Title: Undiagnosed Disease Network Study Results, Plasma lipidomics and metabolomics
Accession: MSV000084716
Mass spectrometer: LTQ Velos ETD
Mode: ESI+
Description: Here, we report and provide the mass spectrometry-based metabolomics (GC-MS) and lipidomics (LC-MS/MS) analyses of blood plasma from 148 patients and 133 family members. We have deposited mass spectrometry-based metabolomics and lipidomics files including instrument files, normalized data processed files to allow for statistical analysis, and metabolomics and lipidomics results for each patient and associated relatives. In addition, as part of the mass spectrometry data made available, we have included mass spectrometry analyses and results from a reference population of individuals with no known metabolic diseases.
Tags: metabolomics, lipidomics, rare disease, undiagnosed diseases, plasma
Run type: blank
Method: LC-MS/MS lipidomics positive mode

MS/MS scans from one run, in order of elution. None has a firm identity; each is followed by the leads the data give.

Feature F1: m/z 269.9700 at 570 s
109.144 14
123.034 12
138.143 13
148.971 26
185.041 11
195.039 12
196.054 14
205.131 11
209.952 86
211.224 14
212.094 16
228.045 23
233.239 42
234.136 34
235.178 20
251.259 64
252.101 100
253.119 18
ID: Likely inorganic or metal-containing ion. This scan alone may not settle the call.

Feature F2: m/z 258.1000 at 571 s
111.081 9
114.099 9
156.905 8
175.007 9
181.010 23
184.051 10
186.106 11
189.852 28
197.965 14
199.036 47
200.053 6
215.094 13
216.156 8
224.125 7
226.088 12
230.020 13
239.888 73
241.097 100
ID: Losses from the precursor: HNCO to 215.094. By mass alone: 111.081 C7H11O+.

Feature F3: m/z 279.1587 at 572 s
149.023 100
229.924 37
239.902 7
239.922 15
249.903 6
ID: [M+H]+ of C16H22O4; a weak lead is Dibutyl phthalate, CCCCOC(=O)c1ccccc1C(=O)OCCCC or something close to it.
Peaks:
- 149.023 = C8H5O3+
Candidates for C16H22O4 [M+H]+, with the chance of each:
- Dibutyl phthalate, CCCCOC(=O)c1ccccc1C(=O)OCCCC: 0.35
- not listed: 0.65

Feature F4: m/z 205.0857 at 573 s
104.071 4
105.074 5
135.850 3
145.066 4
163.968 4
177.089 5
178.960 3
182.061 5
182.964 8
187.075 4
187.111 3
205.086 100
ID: Best ion formula, uncertain: C12H13O3+.

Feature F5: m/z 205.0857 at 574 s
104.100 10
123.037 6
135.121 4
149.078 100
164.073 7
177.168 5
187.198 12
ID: Composition C12H13O3+; not identified further. This scan alone may not settle the call. Some main peaks are unassigned, so the spectrum may be mixed.

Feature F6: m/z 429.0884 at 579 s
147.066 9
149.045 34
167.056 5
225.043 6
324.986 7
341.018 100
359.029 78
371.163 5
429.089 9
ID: Likely siloxane background ion.

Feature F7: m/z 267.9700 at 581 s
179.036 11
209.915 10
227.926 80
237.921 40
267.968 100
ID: Likely inorganic or metal-containing ion.

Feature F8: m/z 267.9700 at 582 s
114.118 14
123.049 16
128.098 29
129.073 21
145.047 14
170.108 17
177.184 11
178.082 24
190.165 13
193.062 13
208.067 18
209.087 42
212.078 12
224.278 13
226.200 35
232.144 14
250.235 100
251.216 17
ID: Likely inorganic or metal-containing ion. This scan alone may not settle the call.

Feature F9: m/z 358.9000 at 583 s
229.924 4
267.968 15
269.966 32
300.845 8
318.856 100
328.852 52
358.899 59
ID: Likely inorganic or metal-containing ion.

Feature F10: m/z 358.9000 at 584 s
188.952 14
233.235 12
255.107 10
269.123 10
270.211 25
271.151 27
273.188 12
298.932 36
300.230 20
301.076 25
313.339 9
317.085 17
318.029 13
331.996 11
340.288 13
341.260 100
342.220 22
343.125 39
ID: Likely inorganic or metal-containing ion. This scan alone may not settle the call.

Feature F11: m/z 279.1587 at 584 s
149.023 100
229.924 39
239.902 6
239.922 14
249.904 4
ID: [M+H]+ of C16H22O4; a weak lead is Dibutyl phthalate, CCCCOC(=O)c1ccccc1C(=O)OCCCC or something close to it.
Peaks:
- 149.023 = C8H5O3+
Candidates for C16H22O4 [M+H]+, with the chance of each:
- Dibutyl phthalate, CCCCOC(=O)c1ccccc1C(=O)OCCCC: 0.35
- not listed: 0.65

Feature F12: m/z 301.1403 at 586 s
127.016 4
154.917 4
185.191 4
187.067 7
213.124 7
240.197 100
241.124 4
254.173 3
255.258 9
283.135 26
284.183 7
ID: Composition C16H22NaO4+; not identified further. This ion alone may not settle the call. Some main peaks are unassigned, so the spectrum may be mixed.

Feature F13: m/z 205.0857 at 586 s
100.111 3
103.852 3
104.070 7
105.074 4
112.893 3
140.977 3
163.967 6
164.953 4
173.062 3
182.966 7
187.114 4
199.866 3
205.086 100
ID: Best ion formula, uncertain: C12H13O3+. This scan alone may not settle the call.

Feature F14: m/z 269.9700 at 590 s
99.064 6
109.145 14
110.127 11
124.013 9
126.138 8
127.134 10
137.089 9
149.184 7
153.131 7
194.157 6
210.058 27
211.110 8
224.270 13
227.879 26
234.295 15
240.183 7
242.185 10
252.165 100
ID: Likely inorganic or metal-containing ion. This scan alone may not settle the call.

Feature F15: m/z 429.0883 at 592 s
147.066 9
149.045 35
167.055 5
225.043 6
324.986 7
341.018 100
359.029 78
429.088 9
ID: Likely siloxane background ion.

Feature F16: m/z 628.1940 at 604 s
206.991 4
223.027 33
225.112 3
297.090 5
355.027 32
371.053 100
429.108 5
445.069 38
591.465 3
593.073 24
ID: Likely siloxane background ion. This scan alone may not settle the call.

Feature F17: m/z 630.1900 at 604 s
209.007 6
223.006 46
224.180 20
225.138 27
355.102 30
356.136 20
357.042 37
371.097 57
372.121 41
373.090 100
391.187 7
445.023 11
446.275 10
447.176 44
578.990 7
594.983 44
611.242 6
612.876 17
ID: Best ion formula, uncertain: C29H37BrN5O6+. This scan alone may not settle the call.
Peaks:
- 447.176 = C22H32BrN4O+
- 391.187 = C20H27N2O6+
- 372.121 = C18H18N3O6+
- 225.138 = C15H17N2+

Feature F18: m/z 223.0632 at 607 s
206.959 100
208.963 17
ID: Best ion formula, uncertain: C11H12ClN2O+. This scan alone may not settle the call. Some main peaks are unassigned, so the spectrum may be mixed.

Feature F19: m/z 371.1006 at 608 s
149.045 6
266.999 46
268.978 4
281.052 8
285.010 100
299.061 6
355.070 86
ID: Likely siloxane background ion. This scan alone may not settle the call.

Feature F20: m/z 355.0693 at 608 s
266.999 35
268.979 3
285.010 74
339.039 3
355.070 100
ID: Likely siloxane background ion.

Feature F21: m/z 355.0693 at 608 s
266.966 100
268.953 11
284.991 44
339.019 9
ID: Likely siloxane background ion. This scan alone may not settle the call.

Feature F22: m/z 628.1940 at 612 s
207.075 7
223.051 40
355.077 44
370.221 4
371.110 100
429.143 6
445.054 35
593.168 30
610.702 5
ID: Likely siloxane background ion. This scan alone may not settle the call.

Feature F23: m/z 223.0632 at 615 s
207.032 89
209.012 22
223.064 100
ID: Best ion formula, uncertain: C11H12ClN2O+. This scan alone may not settle the call.
Peaks:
- 223.064 = precursor
- 207.032 = C10H8ClN2O+

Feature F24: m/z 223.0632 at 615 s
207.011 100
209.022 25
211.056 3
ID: Best ion formula, uncertain: C11H12ClN2O+. This scan alone may not settle the call. Some main peaks are unassigned, so the spectrum may be mixed.

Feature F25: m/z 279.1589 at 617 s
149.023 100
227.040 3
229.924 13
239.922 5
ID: Likely formula C16H22O4 ([M+H]+, ion C16H23O4+). Class: Benzene and substituted derivatives.
Peaks:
- 149.023 = C8H5O3+
Candidates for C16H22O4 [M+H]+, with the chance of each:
- Dibutyl phthalate, CCCCOC(=O)c1ccccc1C(=O)OCCCC: 0.30
- Diisobutyl phthalate, CC(C)COC(=O)c1ccccc1C(=O)OCC(C)C: 0.08
- MEHP, CCCCC(CC)COC(=O)c1ccccc1C(=O)O: 0.05
- Octyl hydrogen phthalate, CCCCCCCCOC(=O)c1ccccc1C(=O)O: 0.05
- not listed: 0.52
